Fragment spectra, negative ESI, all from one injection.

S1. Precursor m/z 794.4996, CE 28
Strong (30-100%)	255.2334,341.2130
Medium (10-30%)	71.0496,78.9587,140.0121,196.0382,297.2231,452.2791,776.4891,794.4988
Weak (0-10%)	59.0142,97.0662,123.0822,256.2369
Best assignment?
C43H73NO10P-; most likely C43H74NO10P as [M-H]-. No structure assigned. Likely class: Glycerophospholipids. (p = 0.99). Retention time: 7.4 min.
Fragment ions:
- m/z 71.0496 C4H7O-
- m/z 78.9587 O3P-
- m/z 97.0662 C6H9O-
- m/z 140.0121 C2H7NO4P-
- m/z 196.0382 C5H11NO5P-
- m/z 255.2334 C16H31O2-
- m/z 297.2231 C21H29O-
- m/z 341.2130 C22H29O3-
- m/z 452.2791 C21H43NO7P-
- m/z 776.4891 C43H71NO9P- (H2O lost)
- m/z 794.4988 C43H73NO10P- precursor

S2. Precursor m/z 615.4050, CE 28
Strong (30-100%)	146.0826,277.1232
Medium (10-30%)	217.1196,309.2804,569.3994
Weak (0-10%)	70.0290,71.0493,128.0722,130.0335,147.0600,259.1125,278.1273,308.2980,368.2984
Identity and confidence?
Tentative composition C32H59N2O7S-. (p = 0.84). Retention time: 7.4 min.
Fragment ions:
- m/z 70.0290 C3H4NO-
- m/z 130.0335 C5H8NOS-
- m/z 146.0826 C6H12NO3-
- m/z 217.1196 C9H17N2O4-
- m/z 309.2804 C20H37O2-
- m/z 569.3994 C31H57N2O5S- (CH2O2 lost)

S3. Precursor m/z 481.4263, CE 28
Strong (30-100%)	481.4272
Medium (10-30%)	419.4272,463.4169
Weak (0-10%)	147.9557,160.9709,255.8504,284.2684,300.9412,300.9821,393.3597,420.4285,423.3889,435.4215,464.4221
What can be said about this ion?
Mass differences fit H2O to 463.4169. Candidate ion formulas, none certain: C30H57O4- (42% of fragment height). Under C30H57O4-: peaks explained: 463.4169 C30H55O3-, 435.4215 C29H55O2-, 419.4272 C29H55O-. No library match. Retention time: 7.4 min.

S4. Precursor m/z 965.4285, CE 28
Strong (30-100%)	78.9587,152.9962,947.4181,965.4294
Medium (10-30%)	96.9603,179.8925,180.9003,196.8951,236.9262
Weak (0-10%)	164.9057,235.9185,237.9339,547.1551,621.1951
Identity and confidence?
Mass differences fit H2O to 947.4181. No formula scored well. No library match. Retention time: 7.4 min.

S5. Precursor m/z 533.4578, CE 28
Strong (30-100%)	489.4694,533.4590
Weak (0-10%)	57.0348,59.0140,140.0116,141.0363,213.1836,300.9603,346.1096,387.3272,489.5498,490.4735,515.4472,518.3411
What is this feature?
Tentative composition C34H61O4-. Another ion of the same compound would help confirm this. (p = 0.55). Retention time: 7.4 min.
Fragment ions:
- m/z 57.0348 C3H5O-
- m/z 59.0140 C2H3O2-
- m/z 387.3272 C26H43O2-
- m/z 489.4694 C33H61O2- (CO2 lost)
- m/z 515.4472 C34H59O3- (H2O lost)
- m/z 533.4590 C34H61O4- precursor

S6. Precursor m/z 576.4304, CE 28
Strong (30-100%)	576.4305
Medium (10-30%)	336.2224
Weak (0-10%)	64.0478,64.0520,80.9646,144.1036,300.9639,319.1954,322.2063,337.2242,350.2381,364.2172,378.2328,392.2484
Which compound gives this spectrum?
Tentative composition C31H62NO6S-. (p = 0.51). Retention time: 7.4 min.
Fragment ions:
- m/z 144.1036 C7H14NO2-
- m/z 319.1954 C16H31O4S-
- m/z 322.2063 C15H32NO4S-
- m/z 336.2224 C16H34NO4S-
- m/z 350.2381 C17H36NO4S-
- m/z 378.2328 C18H36NO5S-
- m/z 392.2484 C19H38NO5S-
- m/z 576.4305 C31H62NO6S- precursor

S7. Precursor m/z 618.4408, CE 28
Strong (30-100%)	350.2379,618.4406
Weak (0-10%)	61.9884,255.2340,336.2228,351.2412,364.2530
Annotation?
Tentative composition C33H64NO7S-. (p = 0.83). Retention time: 7.4 min.
Fragment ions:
- m/z 336.2228 C16H34NO4S-
- m/z 350.2379 C17H36NO4S-
- m/z 618.4406 C33H64NO7S- precursor

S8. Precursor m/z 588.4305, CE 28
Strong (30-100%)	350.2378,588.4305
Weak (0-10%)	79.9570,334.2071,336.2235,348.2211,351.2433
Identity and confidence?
C32H62NO6S-; most likely C32H63NO6S as [M-H]-. No structure assigned. Likely class: Fatty Acyls. (p = 0.88). Retention time: 7.5 min.
Ranked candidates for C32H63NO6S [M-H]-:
- CC(C)CCCCCCCCCCCC(O)C(CS(=O)(=O)O)NC(=O)C(=O)CCCCCCCCCCC(C)C 0.30
- CCCCCC=CCCCCCCC(O)C(=O)NC(CS(=O)(=O)O)C(O)CCCCCCCCCCCCCC 0.07
- something else 0.63
Fragment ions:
- m/z 350.2378 C17H36NO4S-
- m/z 588.4305 C32H62NO6S- precursor

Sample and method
Organism: Mus musculus
Mass spectrometer: Thermo Q Exactive HF hybrid Orbitrap
Run details: material: liver; medium: standard chow diet
Title: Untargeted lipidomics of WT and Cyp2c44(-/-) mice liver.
